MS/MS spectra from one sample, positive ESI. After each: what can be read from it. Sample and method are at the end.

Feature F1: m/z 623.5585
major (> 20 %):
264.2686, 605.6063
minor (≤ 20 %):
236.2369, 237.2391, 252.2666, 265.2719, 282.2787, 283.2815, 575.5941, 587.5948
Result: The ion is C39H75O5+. Some main peaks are unassigned, so the spectrum may be mixed. tR 8.5 min.

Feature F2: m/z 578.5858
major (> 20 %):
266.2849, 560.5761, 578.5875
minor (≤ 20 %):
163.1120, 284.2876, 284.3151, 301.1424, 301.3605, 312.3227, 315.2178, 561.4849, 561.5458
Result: C38H76NO2+; most likely C38H77NO3 as [M+H-H2O]+. No structure assigned. tR 8.1 min.
Peak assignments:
  578.5875 C38H76NO2+ (precursor)
  560.5761 C38H74NO+ loss of H2O
  266.2849 C18H36N+
Candidates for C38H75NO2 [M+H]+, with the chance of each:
  N-[(E,2S,3R)-3-hydroxyoctadec-4-en-2-yl]icosanamide, CCCCCCCCCCCCCC=CC(O)C(C)NC(=O)CCCCCCCCCCCCCCCCCCC, p=0.06
  something else, p=0.94

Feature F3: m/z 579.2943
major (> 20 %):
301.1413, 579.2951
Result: Ion formula probably C32H44NaO8+. This scan alone may not settle the call. tR 8.4 min.
Peak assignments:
  579.2951 C32H44NaO8+ (precursor)
  301.1413 C16H22NaO4+

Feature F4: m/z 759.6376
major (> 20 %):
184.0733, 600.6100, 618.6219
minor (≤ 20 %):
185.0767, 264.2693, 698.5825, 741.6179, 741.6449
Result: Ion formula probably C43H88N2O6P+. tR 8.0 min.
Peak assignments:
  698.5825 C41H81NO5P+ loss of C2H7NO
  600.6100 C41H78NO+
  264.2693 C18H34N+
  184.0733 C5H15NO4P+

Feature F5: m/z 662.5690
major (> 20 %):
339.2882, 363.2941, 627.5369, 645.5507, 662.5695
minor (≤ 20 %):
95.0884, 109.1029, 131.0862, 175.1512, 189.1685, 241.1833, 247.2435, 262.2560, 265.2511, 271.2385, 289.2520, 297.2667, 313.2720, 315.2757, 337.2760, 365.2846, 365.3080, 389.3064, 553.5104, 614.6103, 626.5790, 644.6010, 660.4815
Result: The ion is C41H76NO5+. tR 7.9 min.
Peak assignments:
  662.5695 C41H76NO5+ (precursor)
  627.5369 C41H71O4+ loss of H2O + NH3
  389.3064 C25H41O3+
  363.2941 C26H37N+•
  339.2882 C21H39O3+
  313.2720 C19H37O3+
  289.2520 C20H33O+

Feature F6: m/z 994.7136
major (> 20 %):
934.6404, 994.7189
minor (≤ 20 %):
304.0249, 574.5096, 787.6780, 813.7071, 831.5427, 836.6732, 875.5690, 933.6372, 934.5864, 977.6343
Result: Tentatively the lipid Hex2Cer 42:2;O2 (C54H101NO13, [M+Na]+). Another ion of the same compound would help confirm this. tR 7.7 min.

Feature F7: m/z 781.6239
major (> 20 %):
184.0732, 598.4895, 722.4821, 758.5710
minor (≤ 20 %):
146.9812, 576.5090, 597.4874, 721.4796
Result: The ion is C45H86N2O6P+. tR 6.3 min.

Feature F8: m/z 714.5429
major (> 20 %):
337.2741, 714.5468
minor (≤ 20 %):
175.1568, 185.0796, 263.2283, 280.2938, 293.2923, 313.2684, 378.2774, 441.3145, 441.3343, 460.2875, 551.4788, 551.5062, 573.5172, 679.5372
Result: Ion formula probably C40H77NO7P+. tR 7.0 min.
Peak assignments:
  714.5468 C40H77NO7P+ (precursor)
  441.3343 C22H50O6P+
  441.3145 C25H46O4P+
  337.2741 C21H37O3+

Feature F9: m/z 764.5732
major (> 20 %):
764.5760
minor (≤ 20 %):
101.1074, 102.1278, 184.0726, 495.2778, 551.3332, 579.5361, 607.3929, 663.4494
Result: Fragments with one fitting formula: 102.1278 C6H16N+, 101.1074 C5H13N2+. No confident formula. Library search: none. tR 7.6 min.

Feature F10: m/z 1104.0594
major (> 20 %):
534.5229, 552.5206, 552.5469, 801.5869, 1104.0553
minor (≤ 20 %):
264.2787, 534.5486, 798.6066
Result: Ion formula probably C70H139N2O6+. This scan alone may not settle the call. Some main peaks are unassigned, so the spectrum may be mixed. tR 7.2 min.

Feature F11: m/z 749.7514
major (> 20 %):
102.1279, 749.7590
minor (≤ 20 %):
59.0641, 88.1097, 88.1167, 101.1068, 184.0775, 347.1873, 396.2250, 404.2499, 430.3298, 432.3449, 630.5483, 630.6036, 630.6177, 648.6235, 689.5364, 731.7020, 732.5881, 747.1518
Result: Fragments with one fitting formula: 102.1279 C6H16N+, 101.1068 C5H13N2+. No confident formula. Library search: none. tR 8.5 min.

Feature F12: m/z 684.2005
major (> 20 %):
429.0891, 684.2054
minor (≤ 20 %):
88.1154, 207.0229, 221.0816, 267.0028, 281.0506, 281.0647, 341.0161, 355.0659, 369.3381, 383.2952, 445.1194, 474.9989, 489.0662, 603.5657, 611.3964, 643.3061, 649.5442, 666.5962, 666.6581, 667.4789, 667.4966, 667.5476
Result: Likely siloxane background ion. This scan alone may not settle the call. tR 8.1 min.

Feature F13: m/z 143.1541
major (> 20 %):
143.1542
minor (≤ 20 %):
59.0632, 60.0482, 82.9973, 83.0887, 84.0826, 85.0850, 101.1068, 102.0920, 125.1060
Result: Ion formula probably C8H19N2+. This spectrum alone may not be enough to confirm it. tR 8.4 min.

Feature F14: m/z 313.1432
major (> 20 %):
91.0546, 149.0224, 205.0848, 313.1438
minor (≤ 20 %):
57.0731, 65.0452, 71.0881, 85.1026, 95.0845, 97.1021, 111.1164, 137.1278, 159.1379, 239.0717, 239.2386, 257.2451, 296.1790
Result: Likely Benzyl butyl phthalate, CCCCOC(=O)c1ccccc1C(=O)OCc1ccccc1 or a close isomer (C19H20O4, [M+H]+). Likely class: Benzene and substituted derivatives. tR 7.8 min.
Peak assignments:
  313.1438 C19H21O4+ (precursor)
  239.0717 C15H11O3+ loss of C4H10O
  205.0848 C12H13O3+
  149.0224 C8H5O3+
  111.1164 C8H15+
  91.0546 C7H7+
Candidates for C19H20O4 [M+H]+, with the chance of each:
  Benzyl butyl phthalate, CCCCOC(=O)c1ccccc1C(=O)OCc1ccccc1, p=0.44
  something else, p=0.56

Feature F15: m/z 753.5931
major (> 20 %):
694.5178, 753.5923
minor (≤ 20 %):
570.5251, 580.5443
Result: C41H83N2NaO6P+; most likely C41H83N2O6P as [M+Na]+. No structure assigned. tR 6.5 min.
Peak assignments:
  753.5923 C41H83N2NaO6P+ (precursor)
  694.5178 C38H74NNaO6P+ loss of C3H9N

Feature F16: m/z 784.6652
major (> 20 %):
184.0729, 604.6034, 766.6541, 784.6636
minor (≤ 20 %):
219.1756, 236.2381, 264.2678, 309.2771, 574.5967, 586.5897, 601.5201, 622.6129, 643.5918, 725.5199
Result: Losses from the precursor: H2O to 766.6541, C6H12O6 to 604.6034. No confident formula. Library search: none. tR 7.9 min.

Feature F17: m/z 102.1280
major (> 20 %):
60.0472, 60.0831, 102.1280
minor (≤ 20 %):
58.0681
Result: Ion formula probably C6H16N+. Some main peaks are unassigned, so the spectrum may be mixed. tR 7.5 min.

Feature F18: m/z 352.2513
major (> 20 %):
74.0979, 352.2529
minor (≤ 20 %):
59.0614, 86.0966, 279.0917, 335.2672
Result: The ion is C20H34NO4+. This scan alone may not settle the call. tR 7.9 min.

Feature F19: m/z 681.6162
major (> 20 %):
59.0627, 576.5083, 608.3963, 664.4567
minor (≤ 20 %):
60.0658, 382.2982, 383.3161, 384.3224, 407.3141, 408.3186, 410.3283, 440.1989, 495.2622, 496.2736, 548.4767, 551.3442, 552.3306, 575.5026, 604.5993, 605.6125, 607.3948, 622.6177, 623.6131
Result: The ion is C41H81N2O5+. Another ion of the same compound would help confirm this. tR 8.5 min.

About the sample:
Species: Homo sapiens
Clinical group: Diabetic
Neuropathy: no neuropathy
Method: reversed-phase LC-MS QTOF positive mode
Material: plasma
Project: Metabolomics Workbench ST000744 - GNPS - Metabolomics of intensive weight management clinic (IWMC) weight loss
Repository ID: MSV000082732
